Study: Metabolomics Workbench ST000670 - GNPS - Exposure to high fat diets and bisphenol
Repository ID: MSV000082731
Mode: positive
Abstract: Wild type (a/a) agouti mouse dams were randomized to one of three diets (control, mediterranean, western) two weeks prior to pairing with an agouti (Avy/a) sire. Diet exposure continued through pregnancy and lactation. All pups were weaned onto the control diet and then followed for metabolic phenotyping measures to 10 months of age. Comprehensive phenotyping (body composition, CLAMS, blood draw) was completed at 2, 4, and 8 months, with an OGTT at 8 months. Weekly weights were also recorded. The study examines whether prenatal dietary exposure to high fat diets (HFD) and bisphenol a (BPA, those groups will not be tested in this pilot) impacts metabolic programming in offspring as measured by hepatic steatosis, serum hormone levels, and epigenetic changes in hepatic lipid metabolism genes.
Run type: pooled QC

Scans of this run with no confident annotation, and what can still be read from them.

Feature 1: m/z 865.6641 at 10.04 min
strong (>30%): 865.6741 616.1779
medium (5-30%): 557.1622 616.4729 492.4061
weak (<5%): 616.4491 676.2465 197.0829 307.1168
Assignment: Best ion formula, uncertain: C53H94KO6+. This ion alone may not settle the call.

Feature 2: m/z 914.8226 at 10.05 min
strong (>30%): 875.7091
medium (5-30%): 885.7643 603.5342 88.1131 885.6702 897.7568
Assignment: Best ion formula, uncertain: C58H108NO6+. Some main peaks are unassigned, so the spectrum may be mixed.

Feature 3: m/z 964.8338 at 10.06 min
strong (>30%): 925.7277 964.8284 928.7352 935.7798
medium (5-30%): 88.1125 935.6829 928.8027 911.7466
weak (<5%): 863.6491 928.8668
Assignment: Best ion formula, uncertain: C62H110NO6+. Some main peaks are unassigned, so the spectrum may be mixed.

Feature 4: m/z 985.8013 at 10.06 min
strong (>30%): 964.8190 925.7237 [C61H97O6+ (loss of C2H8N2)] 985.8019 [C63H105N2O6+ (precursor)] 935.7820 [C59H103N2O6+ (loss of C4H2)] 928.7339 [C60H98NO6+ (loss of C3H7N)]
medium (5-30%): 964.7435 903.7369 928.8129 941.7100 59.0621 639.4918 [C43H63N2O2+] 935.7188
weak (<5%): 325.2121 [C17H29N2O4+] 649.5212 947.7850 903.7761 601.5061 925.8257 927.7221
Assignment: Best ion formula, uncertain: C63H105N2O6+. This ion alone may not settle the call.

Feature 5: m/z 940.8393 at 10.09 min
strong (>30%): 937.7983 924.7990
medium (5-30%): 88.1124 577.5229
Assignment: Best ion formula, uncertain: C60H110NO6+. A better scan would help confirm this.

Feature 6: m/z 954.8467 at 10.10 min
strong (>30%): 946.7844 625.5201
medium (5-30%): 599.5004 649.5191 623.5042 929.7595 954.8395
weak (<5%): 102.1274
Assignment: Best ion formula, uncertain: C61H112NO6+. A better scan would help confirm this. Some main peaks are unassigned, so the spectrum may be mixed.

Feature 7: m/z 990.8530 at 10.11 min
strong (>30%): 970.7891 649.5184 [C43H69O4+] 623.5052 [C41H67O4+]
medium (5-30%): 625.5182 [C41H69O4+] 990.8503 [C64H112NO6+ (precursor)] 337.2737 [C21H37O3+] 953.7607 673.5147 671.5020
weak (<5%): 88.1130 339.2908 203.1794 647.5004
Assignment: Best ion formula, uncertain: C64H112NO6+.

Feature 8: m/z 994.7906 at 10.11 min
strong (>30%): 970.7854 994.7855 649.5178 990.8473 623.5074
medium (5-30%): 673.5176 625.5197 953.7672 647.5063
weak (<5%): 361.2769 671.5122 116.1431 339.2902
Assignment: The ion is C65H104NO6+.

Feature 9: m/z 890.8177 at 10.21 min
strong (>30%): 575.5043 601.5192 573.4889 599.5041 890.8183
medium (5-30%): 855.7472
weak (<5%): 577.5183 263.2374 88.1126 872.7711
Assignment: Best ion formula, uncertain: C56H108NO6+.

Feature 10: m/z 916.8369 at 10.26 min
strong (>30%): 575.5052 [C37H67O4+] 916.8361 [C58H110NO6+ (precursor)] 896.7729 623.5048
medium (5-30%): 549.4897 [C35H65O4+] 599.5062 879.7454 88.1127 625.5179 313.2758 597.4911 577.5190 [C37H69O4+]
weak (<5%): 337.2760 269.2272 287.2346 203.1796
Assignment: C58H110NO6+; most likely C58H106O6 as [M+NH4]+. No structure assigned.

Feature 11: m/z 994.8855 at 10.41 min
strong (>30%): 994.8826 [C64H116NO6+ (precursor)] 948.8055
medium (5-30%): 88.1126 627.5344 [C41H71O4+] 603.5367 [C39H71O4+] 601.5203 [C39H69O4+] 625.5215 [C41H69O4+] 649.5207 931.7795
weak (<5%): 339.2902 [C21H39O3+] 651.5366 [C43H71O4+] 647.5059
Assignment: Best ion formula, uncertain: C64H116NO6+.

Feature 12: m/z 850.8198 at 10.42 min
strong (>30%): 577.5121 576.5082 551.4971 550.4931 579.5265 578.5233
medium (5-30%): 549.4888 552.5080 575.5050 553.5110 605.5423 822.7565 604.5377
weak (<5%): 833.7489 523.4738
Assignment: Best ion formula, uncertain: C54H108NO5+. This spectrum alone may not be enough to confirm it.

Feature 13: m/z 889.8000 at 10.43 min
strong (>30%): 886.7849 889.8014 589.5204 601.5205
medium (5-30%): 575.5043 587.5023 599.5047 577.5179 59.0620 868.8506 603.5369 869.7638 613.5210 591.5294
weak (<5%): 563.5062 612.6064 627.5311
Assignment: The ion is C55H105N2O6+. This ion alone may not settle the call.

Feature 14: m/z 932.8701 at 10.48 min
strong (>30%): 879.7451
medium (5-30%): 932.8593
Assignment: Best ion formula, uncertain: C59H114NO6+. Some main peaks are unassigned, so the spectrum may be mixed.

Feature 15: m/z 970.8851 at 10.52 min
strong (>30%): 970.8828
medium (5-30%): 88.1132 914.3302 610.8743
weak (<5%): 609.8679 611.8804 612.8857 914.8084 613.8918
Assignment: Best ion formula, uncertain: C62H116NO6+. A better scan would help confirm this.

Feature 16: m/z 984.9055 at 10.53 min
strong (>30%): 984.8983 [C63H118NO6+ (precursor)] 102.1282
medium (5-30%): 970.8821 [C62H116NO6+ (loss of CH2)]
weak (<5%): 983.3923 982.7930 88.1122
Assignment: Best ion formula, uncertain: C63H118NO6+.

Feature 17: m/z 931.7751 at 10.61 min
strong (>30%): 931.7759 [C59H104NaO6+ (precursor)] 926.8162
medium (5-30%): 627.5357 603.5349 577.5191 653.5510 909.7905
weak (<5%): 605.5494 339.2886 629.5514 625.5191 891.7852 [C59H103O5+ (loss of HNaO)] 315.2688 [C22H35O+] 599.5029 601.5182 575.5012
Assignment: Best ion formula, uncertain: C59H104NaO6+.

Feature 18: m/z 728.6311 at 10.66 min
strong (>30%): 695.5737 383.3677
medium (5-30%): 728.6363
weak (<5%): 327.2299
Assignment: Best ion formula, uncertain: C50H82NO2+. A better scan would help confirm this. Some main peaks are unassigned, so the spectrum may be mixed.

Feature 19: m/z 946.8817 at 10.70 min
strong (>30%): 946.8848 [C60H116NO6+ (precursor)] 603.5362 [C39H71O4+]
medium (5-30%): 88.1128 605.5517 [C39H73O4+] 601.5211 629.5532 575.5045 [C37H67O4+]
weak (<5%): 577.5224 [C37H69O4+] 265.2535
Assignment: Best ion formula, uncertain: C60H116NO6+.

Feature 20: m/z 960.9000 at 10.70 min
strong (>30%): 960.8977 [C61H118NO6+ (precursor)] 946.8854 [C60H116NO6+ (loss of CH2)]
medium (5-30%): 102.1278
weak (<5%): 603.5381 [C39H71O4+] 947.3932
Assignment: Best ion formula, uncertain: C61H118NO6+.

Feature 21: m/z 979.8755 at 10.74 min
strong (>30%): 631.5665 [C41H75O4+] 632.5705
medium (5-30%): 679.5654 [C45H75O4+] 962.8274 680.5700 651.5364 [C43H71O4+] 652.5393 961.8239 603.5346 [C39H71O4+] 657.5829 [C43H77O4+] 604.5387 313.2515 [C22H33O+] 658.5845 339.2894 [C21H39O3+]
weak (<5%): 655.5644 [C43H75O4+] 295.2410 681.5828 678.5569 656.5635 367.3237
Assignment: Best ion formula, uncertain: C64H115O6+. This ion alone may not settle the call.

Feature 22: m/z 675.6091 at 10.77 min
strong (>30%): 675.6096 [C47H79O2+ (precursor)] 305.2476 [C20H33O2+]
medium (5-30%): 369.3526 [C27H45+] 371.3680 [C27H47+]
weak (<5%): 616.1852 287.2383 [C20H31O+] 640.6065 384.3702 207.1361 [C13H19O2+] 149.1308 269.2264 [C20H29+] 163.1463 135.1159 [C10H15+] 235.1684 [C15H23O2+] 245.2254 [C18H29+] 221.1531 [C14H21O2+] 673.4489 191.1788 [C14H23+] 259.2415 [C19H31+] 177.1621 301.2892 137.1311
Assignment: Best ion formula, uncertain: C47H79O2+.
Ranked candidates for C47H78O2 [M+H]+: CCCCCC=CCC=CCC=CCC=CCCCC(=O)OC1CCC2(C)C(CCC3C2CCC2(C)C(C(C)CCCC(C)C)CCC32)C1 (0.30); CCCCCC=CCC=CCC=CCC=CCCCC(=O)OCC(C)CCCC(C)C1CCC2C3CCC4CCCCC4(C)C3CCC12C (0.16); other (0.54)
